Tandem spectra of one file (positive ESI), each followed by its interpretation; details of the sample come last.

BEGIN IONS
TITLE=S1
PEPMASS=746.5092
164.007 21 C2H8NNaO4P+
184.073 100
385.273 23 C25H37O3+
601.518 13
602.521 16
603.536 14 C39H71O4+
604.536 10
605.494 9
605.548 14
703.469 24
704.469 19 C39H70NaO7P+•
743.544 15
744.559 19
746.508 84 precursor
END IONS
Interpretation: Ion formula probably C41H74NNaO7P+. Estimated probability 0.59. Eluted at 718 s.

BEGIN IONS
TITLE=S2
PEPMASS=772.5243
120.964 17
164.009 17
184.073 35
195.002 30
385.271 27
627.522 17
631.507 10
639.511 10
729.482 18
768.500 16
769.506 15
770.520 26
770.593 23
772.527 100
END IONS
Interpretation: Ion formula probably C45H75NO7P+. A better scan would help confirm this. Eluted at 780 s.

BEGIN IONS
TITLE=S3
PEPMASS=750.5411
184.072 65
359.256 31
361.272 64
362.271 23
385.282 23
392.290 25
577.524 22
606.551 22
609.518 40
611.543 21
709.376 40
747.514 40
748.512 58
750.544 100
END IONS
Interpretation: Ion formula probably C43H77NO7P+. Eluted at 784 s.

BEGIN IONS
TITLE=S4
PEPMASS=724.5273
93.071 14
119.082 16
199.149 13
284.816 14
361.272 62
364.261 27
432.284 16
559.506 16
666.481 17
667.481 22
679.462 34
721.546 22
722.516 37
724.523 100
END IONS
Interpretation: Ion C41H75NO7P+, likely [M+H]+ of C41H74NO7P; structure open. Eluted at 784 s.

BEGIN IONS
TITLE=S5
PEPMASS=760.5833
86.097 3
101.071 5
125.002 5
158.965 4
184.072 100 C5H15NO4P+
185.054 3
185.074 8
757.579 6
758.539 3
758.570 4
760.584 20 precursor
END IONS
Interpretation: Ion C42H83NO8P+, likely [M+H]+ of C42H82NO8P; structure open. Estimated probability 0.92. Eluted at 827 s.

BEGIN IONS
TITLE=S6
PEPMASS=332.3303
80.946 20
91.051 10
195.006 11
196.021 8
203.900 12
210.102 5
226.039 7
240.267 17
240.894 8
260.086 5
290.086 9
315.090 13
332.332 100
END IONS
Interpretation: Ion formula probably C23H42N+. Eluted at 844 s.

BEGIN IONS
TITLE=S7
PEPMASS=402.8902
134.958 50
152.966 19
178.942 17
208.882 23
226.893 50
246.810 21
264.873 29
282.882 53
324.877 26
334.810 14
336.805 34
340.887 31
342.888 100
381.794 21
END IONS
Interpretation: Reads as inorganic or metal-containing ion. Estimated probability 0.65. Eluted at 899 s.

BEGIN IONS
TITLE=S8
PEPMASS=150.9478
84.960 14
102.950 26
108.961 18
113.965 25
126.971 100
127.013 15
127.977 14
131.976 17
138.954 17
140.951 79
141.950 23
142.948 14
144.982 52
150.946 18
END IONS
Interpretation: Reads as inorganic or metal-containing ion. Estimated probability 0.65. Eluted at 899 s.

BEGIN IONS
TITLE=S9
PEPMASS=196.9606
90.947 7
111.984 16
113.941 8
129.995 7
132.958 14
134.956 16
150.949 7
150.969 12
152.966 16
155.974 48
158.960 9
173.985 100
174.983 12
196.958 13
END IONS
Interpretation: Reads as inorganic or metal-containing ion. Estimated probability 0.80. Eluted at 900 s.

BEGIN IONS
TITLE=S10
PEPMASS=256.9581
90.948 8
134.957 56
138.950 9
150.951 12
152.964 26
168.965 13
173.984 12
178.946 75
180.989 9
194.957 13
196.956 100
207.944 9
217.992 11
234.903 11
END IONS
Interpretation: Reads as inorganic or metal-containing ion. Estimated probability 0.80. Eluted at 901 s.

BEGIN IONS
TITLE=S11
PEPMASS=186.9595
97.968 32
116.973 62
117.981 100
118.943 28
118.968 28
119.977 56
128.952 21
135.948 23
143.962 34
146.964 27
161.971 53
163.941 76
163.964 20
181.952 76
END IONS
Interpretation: Reads as inorganic or metal-containing ion. Estimated probability 0.80. Eluted at 902 s.

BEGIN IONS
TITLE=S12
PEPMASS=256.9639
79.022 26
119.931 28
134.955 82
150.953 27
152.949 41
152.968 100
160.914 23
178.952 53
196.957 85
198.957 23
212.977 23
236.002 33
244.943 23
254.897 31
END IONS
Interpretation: Reads as inorganic or metal-containing ion. Estimated probability 0.65. Eluted at 902 s.

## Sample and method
Organism or sample type: Mus musculus
Acquired on: maXis
Study: CalTech murine model autism study
Tags: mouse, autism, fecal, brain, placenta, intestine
